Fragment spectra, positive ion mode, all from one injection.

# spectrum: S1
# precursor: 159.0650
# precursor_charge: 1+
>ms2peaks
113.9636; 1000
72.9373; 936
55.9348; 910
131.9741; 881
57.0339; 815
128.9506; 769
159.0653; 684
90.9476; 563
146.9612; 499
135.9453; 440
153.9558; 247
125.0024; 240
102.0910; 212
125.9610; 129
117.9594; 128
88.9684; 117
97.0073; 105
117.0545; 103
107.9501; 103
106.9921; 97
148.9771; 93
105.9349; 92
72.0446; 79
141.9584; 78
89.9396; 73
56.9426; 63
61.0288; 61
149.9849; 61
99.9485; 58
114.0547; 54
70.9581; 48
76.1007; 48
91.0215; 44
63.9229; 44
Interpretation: Neutral losses: C2H2O to 117.0545. Ion formula probably C7H11O4+. This scan alone may not settle the call. Much of the strong signal is not assigned to this ion. Observed at 0.0 min.

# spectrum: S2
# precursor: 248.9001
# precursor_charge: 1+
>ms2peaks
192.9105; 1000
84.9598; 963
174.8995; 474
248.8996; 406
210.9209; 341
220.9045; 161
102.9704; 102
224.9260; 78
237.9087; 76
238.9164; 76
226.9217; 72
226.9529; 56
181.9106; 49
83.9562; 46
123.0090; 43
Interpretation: Likely inorganic or metal-containing ion. Confidence 0.80. Observed at 0.0 min.

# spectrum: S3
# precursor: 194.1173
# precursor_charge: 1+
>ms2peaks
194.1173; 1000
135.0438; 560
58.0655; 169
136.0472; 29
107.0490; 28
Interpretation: Neutral losses: C3H9N to 135.0438. [M]+ of C11H16NO2; best candidate, uncertain: (4-carboxyphenyl)methyl-trimethylazanium, C[N+](C)(C)Cc1ccc(C(=O)O)cc1. Confidence 0.58. Observed at 0.1 min.
Chance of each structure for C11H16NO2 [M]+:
  (4-carboxyphenyl)methyl-trimethylazanium, C[N+](C)(C)Cc1ccc(C(=O)O)cc1: 0.58
  (3-carboxyphenyl)methyl-trimethylazanium, C[N+](C)(C)Cc1cccc(C(=O)O)c1: 0.06
  other: 0.36

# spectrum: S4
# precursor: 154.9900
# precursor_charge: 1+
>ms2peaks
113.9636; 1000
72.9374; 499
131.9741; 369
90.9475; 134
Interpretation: Likely inorganic or metal-containing ion. Confidence 0.80. Observed at 0.1 min.

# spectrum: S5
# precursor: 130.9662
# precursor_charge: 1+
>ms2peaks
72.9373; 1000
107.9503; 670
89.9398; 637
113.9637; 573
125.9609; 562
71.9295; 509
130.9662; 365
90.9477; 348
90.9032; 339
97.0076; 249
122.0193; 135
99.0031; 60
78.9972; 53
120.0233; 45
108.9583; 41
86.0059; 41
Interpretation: Likely inorganic or metal-containing ion. Confidence 0.80. Observed at 0.1 min.

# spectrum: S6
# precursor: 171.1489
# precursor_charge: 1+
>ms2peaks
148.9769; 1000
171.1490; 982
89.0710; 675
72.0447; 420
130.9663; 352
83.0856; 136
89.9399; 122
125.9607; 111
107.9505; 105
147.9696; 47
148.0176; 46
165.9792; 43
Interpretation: Ion formula probably C9H19N2O+. Observed at 0.1 min.

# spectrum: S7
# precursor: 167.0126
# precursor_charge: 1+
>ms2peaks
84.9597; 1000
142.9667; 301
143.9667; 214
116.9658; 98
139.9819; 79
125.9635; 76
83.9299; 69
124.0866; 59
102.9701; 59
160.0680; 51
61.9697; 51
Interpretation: Likely inorganic or metal-containing ion. This scan alone may not settle the call. Confidence 0.78. Observed at 0.1 min.

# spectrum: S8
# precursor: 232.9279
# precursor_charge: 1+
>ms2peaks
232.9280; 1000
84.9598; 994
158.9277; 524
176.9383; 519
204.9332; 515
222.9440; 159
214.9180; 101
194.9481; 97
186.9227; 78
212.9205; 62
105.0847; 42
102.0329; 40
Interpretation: Likely inorganic or metal-containing ion. Confidence 0.80. Observed at 0.1 min.

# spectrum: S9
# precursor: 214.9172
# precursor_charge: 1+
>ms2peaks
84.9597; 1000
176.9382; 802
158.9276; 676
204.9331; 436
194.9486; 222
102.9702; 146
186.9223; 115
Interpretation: Likely inorganic or metal-containing ion. Confidence 0.80. Observed at 0.1 min.

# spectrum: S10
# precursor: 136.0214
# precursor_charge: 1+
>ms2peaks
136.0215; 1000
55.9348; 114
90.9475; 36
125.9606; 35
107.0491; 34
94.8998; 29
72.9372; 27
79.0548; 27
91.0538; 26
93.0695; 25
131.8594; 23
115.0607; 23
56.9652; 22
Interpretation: Likely inorganic or metal-containing ion. Confidence 0.80. Observed at 0.2 min.

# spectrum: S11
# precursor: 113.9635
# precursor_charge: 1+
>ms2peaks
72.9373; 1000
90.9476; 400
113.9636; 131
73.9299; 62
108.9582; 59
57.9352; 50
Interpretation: Reads as iron adduct ion (FeC2H4NO+). Confidence 0.97. Observed at 0.2 min.

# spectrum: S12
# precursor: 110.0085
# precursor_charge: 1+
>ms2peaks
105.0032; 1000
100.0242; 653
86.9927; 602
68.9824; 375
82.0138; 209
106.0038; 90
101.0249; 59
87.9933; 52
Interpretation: Reads as magnesium adduct ion (MgC3H4NO2+). Confidence 0.96. Observed at 0.2 min.

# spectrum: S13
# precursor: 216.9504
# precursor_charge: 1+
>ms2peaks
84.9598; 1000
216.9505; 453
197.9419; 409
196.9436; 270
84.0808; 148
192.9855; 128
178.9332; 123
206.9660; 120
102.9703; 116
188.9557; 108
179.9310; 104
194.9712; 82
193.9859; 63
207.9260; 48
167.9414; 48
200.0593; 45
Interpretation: Likely inorganic or metal-containing ion. Confidence 0.80. Observed at 0.2 min.

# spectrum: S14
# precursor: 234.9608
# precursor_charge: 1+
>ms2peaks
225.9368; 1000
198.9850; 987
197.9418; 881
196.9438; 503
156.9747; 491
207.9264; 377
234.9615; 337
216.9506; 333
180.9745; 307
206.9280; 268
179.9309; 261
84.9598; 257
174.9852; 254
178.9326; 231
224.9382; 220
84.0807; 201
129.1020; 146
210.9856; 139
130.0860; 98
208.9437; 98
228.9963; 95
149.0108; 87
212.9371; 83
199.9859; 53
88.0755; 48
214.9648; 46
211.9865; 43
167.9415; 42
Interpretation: Likely inorganic or metal-containing ion. Confidence 0.80. Observed at 0.2 min.

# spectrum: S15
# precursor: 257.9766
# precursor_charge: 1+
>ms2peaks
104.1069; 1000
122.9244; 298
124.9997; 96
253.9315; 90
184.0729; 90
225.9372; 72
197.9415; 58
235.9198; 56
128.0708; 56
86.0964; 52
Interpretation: Likely inorganic or metal-containing ion. This scan alone may not settle the call. Confidence 0.78. Observed at 0.2 min.

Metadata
Organism: Mus musculus
Instrument: Q Exactive
Preparation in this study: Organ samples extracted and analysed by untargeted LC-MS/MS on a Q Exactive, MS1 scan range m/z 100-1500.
Sex: female
Material: heart
Project: ABX 3D Mouse Plates 22-28
